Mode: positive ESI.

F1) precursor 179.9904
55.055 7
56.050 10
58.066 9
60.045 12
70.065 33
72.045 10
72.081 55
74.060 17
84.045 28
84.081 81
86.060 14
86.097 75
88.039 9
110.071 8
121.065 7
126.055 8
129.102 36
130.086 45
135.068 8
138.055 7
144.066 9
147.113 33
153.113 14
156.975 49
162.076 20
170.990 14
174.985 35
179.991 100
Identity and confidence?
Not annotated. RT 0.3 min.

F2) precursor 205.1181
60.045 15 C2H6NO+
70.065 18 C4H8N+
72.081 67 C4H10N+
74.060 13 C3H8NO+
84.044 34 C4H6NO+
84.081 100 C5H10N+
87.044 31 C4H7O2+
96.044 15 C5H6NO+
98.060 21 C5H8NO+
100.076 18 C5H10NO+
123.079 33
126.055 50 C6H8NO2+
128.070 16 C6H10NO2+
129.102 14 C6H13N2O+
130.050 12 C5H8NO3+
130.086 48 C6H12NO2+
138.055 84 C7H8NO2+
140.071 13 C7H10NO2+
142.086 62 C7H12NO2+
144.065 46 C6H10NO3+
146.081 15 C6H12NO3+
158.081 20 C7H12NO3+
160.097 12 C7H14NO3+
168.065 13
170.081 12 C8H12NO3+
186.075 14
188.092 41 C8H14NO4+
205.116 14 C8H17N2O4+ (precursor)
Which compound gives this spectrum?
Best ion formula, uncertain: C8H17N2O4+. RT 0.3 min.

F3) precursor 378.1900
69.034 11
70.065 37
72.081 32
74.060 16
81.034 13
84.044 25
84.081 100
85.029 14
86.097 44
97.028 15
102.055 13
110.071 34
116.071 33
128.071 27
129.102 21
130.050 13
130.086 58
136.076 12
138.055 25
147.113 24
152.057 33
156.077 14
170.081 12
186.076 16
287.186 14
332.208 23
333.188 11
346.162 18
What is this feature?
Neutral losses: CH4O to 346.162. By mass alone: 130.050 C5H8NO3+, 116.071 C5H10NO2+, 102.055 C4H8NO2+, 86.097 C5H12N+, 85.029 C4H5O2+, 84.081 C5H10N+, 84.044 C4H6NO+, 74.060 C3H8NO+, 72.081 C4H10N+, 70.065 C4H8N+. RT 0.4 min.

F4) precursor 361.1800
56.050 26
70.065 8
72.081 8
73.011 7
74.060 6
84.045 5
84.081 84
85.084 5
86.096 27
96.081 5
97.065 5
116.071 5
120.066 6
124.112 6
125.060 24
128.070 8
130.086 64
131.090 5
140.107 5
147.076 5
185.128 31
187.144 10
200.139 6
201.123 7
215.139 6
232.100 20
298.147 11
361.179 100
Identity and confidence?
By mass alone: 147.076 C5H11N2O3+, 124.112 C8H14N+, 120.066 C4H10NO3+, 116.071 C5H10NO2+, 96.081 C6H10N+, 86.096 C5H12N+, 84.081 C5H10N+, 84.045 C4H6NO+, 74.060 C3H8NO+, 72.081 C4H10N+, 70.065 C4H8N+, 56.050 C3H6N+. RT 0.5 min.

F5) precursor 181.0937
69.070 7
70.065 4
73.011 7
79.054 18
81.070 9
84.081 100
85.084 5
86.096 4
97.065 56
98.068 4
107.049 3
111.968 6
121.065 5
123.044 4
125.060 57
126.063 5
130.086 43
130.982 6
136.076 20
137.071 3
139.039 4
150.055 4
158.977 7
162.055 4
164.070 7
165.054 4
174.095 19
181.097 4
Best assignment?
By mass alone: 84.081 C5H10N+, 81.070 C6H9+, 69.070 C5H9+. RT 0.5 min.

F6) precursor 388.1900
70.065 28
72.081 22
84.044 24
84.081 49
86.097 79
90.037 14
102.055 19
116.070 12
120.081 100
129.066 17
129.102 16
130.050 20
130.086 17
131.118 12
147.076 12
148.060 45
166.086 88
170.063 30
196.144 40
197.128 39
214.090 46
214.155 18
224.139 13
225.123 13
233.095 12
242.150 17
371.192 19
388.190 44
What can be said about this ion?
Ranked ion formulas (unconfirmed): C17H30N3O5S+, score 0.14. By mass alone: 130.050 C5H8NO3+, 120.081 C8H10N+, 116.070 C5H10NO2+, 102.055 C4H8NO2+, 86.097 C5H12N+, 84.081 C5H10N+, 84.044 C4H6NO+, 72.081 C4H10N+, 70.065 C4H8N+. RT 0.5 min.

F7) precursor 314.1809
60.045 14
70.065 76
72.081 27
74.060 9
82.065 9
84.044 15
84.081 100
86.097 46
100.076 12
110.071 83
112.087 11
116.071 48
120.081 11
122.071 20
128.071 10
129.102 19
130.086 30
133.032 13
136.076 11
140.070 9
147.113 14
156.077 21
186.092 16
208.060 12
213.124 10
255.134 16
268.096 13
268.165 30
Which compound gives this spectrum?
By mass alone: 120.081 C8H10N+, 86.097 C5H12N+, 84.081 C5H10N+, 84.044 C4H6NO+, 82.065 C5H8N+, 74.060 C3H8NO+, 72.081 C4H10N+, 70.065 C4H8N+, 60.045 C2H6NO+. RT 0.5 min.

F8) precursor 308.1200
56.050 29 C3H6N+
61.011 9
70.065 32 C4H8N+
72.081 49 C4H10N+
74.060 10 C3H8NO+
84.044 14 C4H6NO+
84.081 62 C5H10N+
86.097 36 C5H12N+
104.053 39
107.049 8 C7H7O+
110.071 36 C5H8N3+
116.070 8 C5H10NO2+
129.102 16 C6H13N2O+
130.086 25 C6H12NO2+
136.076 6 C8H10NO+
140.032 6 C4H7NNaO3+
147.113 10 C6H15N2O2+
156.077 38 C6H10N3O2+
158.100 12
159.077 9 C6H11N2O3+
203.121 18
219.992 6
237.085 54 C9H14N2NaO4+
238.002 13
249.098 6
261.170 6
291.141 11
308.121 100 C12H19N3NaO5+ (precursor)
What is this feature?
Ion C12H19N3NaO5+, likely [M+Na]+ of C12H19N3O5; structure open. This scan alone may not settle the call. RT 0.5 min.

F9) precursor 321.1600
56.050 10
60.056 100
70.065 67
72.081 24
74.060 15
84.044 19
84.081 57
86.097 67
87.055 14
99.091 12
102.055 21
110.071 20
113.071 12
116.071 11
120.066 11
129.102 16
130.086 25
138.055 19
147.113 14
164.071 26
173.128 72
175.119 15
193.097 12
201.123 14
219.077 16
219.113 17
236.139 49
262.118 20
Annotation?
Ranked ion formulas (unconfirmed): C12H25N4O4S+, score 0.23. By mass alone: 120.066 C4H10NO3+, 116.071 C5H10NO2+, 113.071 C5H9N2O+, 102.055 C4H8NO2+, 99.091 C5H11N2+, 87.055 C3H7N2O+, 86.097 C5H12N+, 84.081 C5H10N+, 84.044 C4H6NO+, 74.060 C3H8NO+, 72.081 C4H10N+, 70.065 C4H8N+, 56.050 C3H6N+. RT 0.5 min.

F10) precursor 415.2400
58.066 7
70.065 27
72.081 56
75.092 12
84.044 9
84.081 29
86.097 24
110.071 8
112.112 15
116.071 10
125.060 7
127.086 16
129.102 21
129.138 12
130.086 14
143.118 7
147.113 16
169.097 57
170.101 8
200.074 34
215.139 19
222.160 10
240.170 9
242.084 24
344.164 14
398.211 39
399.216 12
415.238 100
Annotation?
Ranked ion formulas (unconfirmed): C15H35N4O9+, score 0.26; C19H35N4O4S+, score 0.13. By mass alone: 129.138 C7H17N2+, 116.071 C5H10NO2+, 112.112 C7H14N+, 86.097 C5H12N+, 84.081 C5H10N+, 84.044 C4H6NO+, 75.092 C3H11N2+, 72.081 C4H10N+, 70.065 C4H8N+, 58.066 C3H8N+. RT 0.6 min.

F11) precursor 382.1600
70.066 37 C4H8N+
72.081 32 C4H10N+
74.060 14 C3H8NO+
84.044 26 C4H6NO+
84.081 100 C5H10N+
86.096 53 C5H12N+
102.055 23 C4H8NO2+
110.071 29 C5H8N3+
116.070 8 C5H10NO2+
120.081 67 C8H10N+
128.070 11 C6H10NO2+
129.102 13 C6H13N2O+
130.050 14 C5H8NO3+
130.086 39 C6H12NO2+
136.076 37 C8H10NO+
140.068 12
147.077 13 C5H11N2O3+
155.081 10 C7H11N2O2+
156.077 33 C6H10N3O2+
173.092 29 C7H13N2O3+
176.110 7
182.081 29 C9H12NO3+
201.088 8 C8H13N2O4+
223.039 8
249.124 25 C13H17N2O3+
297.146 11 C14H21N2O5+
320.198 7
341.218 9
Which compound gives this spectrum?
[M+H]+ of C17H23N3O7; a weak lead is Ala-Glu-Tyr, CC(N)C(=O)NC(CCC(=O)O)C(=O)NC(Cc1ccc(O)cc1)C(=O)O or something close to it. RT 0.6 min.
Candidates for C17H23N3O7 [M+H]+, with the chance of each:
- Ala-Glu-Tyr, CC(N)C(=O)NC(CCC(=O)O)C(=O)NC(Cc1ccc(O)cc1)C(=O)O, p=11%
- other, p=89%

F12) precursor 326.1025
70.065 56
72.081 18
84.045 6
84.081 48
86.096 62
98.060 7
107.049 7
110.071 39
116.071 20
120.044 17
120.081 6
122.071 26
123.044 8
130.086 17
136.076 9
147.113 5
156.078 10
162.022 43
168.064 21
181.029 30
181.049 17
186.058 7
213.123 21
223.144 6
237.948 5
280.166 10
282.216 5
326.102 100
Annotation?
By mass alone: 120.081 C8H10N+, 116.071 C5H10NO2+, 86.096 C5H12N+, 84.081 C5H10N+, 84.045 C4H6NO+, 72.081 C4H10N+, 70.065 C4H8N+. RT 0.7 min.

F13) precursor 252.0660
56.050 3 C3H6N+
57.070 12 C4H9+
67.055 3 C5H7+
69.070 4 C5H9+
70.066 14 C4H8N+
71.086 4 C5H11+
72.081 19 C4H10N+
84.081 29 C5H10N+
85.101 3 C6H13+
86.097 32 C5H12N+
96.044 3 C5H6NO+
104.107 18
109.101 6 C8H13+
110.071 7
120.081 10 C8H10N+
129.102 10
130.086 9 C6H12NO2+
137.046 8
147.043 3 C9H7O2+
147.113 7
154.048 30 C5H9NNaO3+
156.077 3
206.118 3
207.112 7
234.124 8
235.039 3 C10H12NaO3S+
236.093 3
252.066 100 C10H15NNaO3S+ (precursor)
Annotation?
Best ion formula, uncertain: C10H15NNaO3S+. This ion alone may not settle the call. RT 0.7 min.

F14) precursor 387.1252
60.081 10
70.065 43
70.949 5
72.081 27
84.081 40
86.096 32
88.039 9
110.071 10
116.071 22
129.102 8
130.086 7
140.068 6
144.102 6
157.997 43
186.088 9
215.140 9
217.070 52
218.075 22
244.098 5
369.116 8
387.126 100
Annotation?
Neutral losses: H2O to 369.116. By mass alone: 116.071 C5H10NO2+, 88.039 C3H6NO2+, 86.096 C5H12N+, 84.081 C5H10N+, 72.081 C4H10N+, 70.065 C4H8N+, 60.081 C3H10N+. RT 0.7 min.

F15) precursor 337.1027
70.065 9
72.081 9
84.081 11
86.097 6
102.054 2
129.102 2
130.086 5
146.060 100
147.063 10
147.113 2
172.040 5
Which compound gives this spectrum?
Ranked ion formulas (unconfirmed): C15H17N2O7+, score 0.43. By mass alone: 86.097 C5H12N+, 84.081 C5H10N+, 72.081 C4H10N+, 70.065 C4H8N+. RT 0.7 min.

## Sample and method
Species: Mus musculus
Acquired on: Q Exactive
Preparation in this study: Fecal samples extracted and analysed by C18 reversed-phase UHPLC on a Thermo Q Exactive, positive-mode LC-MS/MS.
Run details: material: feces; latitude and longitude as deposited: 42.06 N, 87.67 W; treatment: control (no sleep disruption); medium: regular chow diet; time: before sleep disruption; strain: C57BL/6N; method: C18 RP UHPLC, Q Exactive, positive mode
Project: ONR MouseStudy
